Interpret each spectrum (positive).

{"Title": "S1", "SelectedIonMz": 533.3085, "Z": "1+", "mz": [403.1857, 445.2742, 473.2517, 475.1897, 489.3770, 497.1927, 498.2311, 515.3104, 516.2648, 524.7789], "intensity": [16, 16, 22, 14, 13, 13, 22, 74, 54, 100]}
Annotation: Ion formula probably C30H45O8+. A better scan would help confirm this. Much of the strong signal is not assigned to this ion. Retention 140 s.

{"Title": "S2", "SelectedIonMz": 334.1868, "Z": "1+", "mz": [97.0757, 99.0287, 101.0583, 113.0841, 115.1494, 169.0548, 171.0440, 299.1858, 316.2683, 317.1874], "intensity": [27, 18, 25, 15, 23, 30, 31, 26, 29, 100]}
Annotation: The ion is C15H28NO7+. A better scan would help confirm this. Much of the strong signal is not assigned to this ion. Retention 126 s.

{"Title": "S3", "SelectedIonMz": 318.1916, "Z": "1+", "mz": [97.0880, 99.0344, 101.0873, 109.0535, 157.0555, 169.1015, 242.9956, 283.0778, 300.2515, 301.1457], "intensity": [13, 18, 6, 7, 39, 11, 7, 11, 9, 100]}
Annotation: The ion is C15H28NO6+. A better scan would help confirm this. Much of the strong signal is not assigned to this ion. Retention 115 s.

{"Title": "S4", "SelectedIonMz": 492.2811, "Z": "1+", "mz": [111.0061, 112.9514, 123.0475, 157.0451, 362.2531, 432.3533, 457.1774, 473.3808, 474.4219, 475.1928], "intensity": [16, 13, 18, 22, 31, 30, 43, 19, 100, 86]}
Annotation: The ion is C23H42NO10+. A better scan would help confirm this. Much of the strong signal is not assigned to this ion. Retention 123 s.

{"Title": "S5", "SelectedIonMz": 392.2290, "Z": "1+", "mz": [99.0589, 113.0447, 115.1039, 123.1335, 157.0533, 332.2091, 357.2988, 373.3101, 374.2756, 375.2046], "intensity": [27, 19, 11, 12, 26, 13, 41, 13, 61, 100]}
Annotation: Mass differences fit C2H4O2 to 332.2091. Ion formula probably C19H30N5O4+. A better scan would help confirm this. Retention 91 s.

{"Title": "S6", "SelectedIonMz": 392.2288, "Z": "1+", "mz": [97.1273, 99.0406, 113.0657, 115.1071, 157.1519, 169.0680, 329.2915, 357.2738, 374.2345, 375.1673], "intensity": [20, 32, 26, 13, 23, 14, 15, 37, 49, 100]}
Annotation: Ion formula probably C18H34NO8+. A better scan would help confirm this. Much of the strong signal is not assigned to this ion. Retention 129 s.

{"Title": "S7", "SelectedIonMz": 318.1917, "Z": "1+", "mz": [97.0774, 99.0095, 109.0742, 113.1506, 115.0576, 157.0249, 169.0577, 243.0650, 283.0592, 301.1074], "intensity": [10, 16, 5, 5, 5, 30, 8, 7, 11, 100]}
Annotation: The ion is C15H28NO6+. A better scan would help confirm this. Much of the strong signal is not assigned to this ion. Retention 90 s.

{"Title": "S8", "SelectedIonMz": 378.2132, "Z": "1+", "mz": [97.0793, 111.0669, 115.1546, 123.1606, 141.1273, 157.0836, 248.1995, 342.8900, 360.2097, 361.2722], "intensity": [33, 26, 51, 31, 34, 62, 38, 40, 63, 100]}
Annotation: Ion formula probably C17H32NO8+. A better scan would help confirm this. Much of the strong signal is not assigned to this ion. Retention 88 s.

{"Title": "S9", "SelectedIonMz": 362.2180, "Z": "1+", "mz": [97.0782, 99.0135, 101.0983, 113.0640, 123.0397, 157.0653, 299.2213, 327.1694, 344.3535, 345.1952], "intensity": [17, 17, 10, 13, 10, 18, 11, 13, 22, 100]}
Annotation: The ion is C17H32NO7+. A better scan would help confirm this. Retention 89 s.

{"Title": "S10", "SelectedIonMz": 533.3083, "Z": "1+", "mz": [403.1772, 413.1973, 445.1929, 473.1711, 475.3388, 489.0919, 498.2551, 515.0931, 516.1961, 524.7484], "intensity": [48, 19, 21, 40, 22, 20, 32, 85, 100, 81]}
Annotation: Ion formula probably C28H46NaO8+. A better scan would help confirm this. Much of the strong signal is not assigned to this ion. Retention 105 s.

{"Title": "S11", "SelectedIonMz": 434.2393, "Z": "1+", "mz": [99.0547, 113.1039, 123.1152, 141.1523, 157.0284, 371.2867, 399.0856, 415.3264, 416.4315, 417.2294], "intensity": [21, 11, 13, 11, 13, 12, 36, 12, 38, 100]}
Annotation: Ion formula probably C20H36NO9+. A better scan would help confirm this. Much of the strong signal is not assigned to this ion. Retention 132 s.

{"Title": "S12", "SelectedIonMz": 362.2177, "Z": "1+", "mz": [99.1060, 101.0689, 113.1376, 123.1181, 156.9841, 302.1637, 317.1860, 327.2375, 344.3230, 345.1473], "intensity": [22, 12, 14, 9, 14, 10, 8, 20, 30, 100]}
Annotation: The ion is C17H32NO7+. A better scan would help confirm this. Much of the strong signal is not assigned to this ion. Retention 114 s.

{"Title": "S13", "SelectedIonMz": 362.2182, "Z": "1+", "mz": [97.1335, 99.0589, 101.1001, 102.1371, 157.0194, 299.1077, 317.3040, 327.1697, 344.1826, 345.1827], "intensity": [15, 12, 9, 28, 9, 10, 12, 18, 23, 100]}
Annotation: The ion is C17H32NO7+. A better scan would help confirm this. Much of the strong signal is not assigned to this ion. Retention 139 s.

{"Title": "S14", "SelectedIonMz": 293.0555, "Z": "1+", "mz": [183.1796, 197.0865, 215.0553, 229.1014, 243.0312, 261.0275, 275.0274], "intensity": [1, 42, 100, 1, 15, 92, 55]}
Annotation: Likely inorganic or metal-containing ion. A better scan would help confirm this. Confidence 0.78. Retention 141 s.

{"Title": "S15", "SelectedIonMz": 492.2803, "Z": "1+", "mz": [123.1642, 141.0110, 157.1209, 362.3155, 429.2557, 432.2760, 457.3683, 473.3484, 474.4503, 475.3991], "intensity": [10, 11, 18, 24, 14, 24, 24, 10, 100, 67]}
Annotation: The ion is C23H42NO10+. A better scan would help confirm this. Much of the strong signal is not assigned to this ion. Retention 93 s.

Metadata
Organism: Homo sapiens
MS platform: LTQ Velos ETD
Method: LC-MS/MS lipidomics, positive mode
Material: blood plasma
Data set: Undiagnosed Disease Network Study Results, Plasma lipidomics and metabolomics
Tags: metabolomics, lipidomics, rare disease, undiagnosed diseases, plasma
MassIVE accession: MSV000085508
